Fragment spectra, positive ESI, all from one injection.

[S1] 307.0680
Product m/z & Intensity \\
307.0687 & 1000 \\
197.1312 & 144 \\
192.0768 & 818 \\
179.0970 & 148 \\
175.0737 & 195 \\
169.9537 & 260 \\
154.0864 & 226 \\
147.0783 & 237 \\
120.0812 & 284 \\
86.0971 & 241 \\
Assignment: By mass alone: 154.0864 C8H12NO2+, 120.0812 C8H10N+, 86.0971 C5H12N+. Often a marker: 120.0812 (phenylalanine immonium), 86.0971 (leucine or isoleucine immonium); isomers are possible. No formula scored well. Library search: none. Elutes at 0.6 min.

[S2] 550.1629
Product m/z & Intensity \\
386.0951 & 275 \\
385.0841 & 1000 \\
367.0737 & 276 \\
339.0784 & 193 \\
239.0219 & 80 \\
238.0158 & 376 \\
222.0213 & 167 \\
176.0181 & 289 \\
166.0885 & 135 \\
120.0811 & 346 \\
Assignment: By mass alone: 120.0811 C8H10N+. Often a marker: 120.0811 (phenylalanine immonium); isomers are possible. No formula scored well. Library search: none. Elutes at 0.6 min.

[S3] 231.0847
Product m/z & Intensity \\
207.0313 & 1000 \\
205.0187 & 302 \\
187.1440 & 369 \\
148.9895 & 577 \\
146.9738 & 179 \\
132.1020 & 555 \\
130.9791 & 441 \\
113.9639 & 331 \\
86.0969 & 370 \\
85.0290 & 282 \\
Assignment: No formula scored well. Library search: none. Elutes at 0.7 min.

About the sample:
Sample origin: Homo sapiens
Instrument: Q Exactive
Preparation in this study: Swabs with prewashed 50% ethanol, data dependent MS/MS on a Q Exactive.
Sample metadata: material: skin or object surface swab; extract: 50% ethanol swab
Title: MS Group 4 Person 4.1 through 4.4
Repository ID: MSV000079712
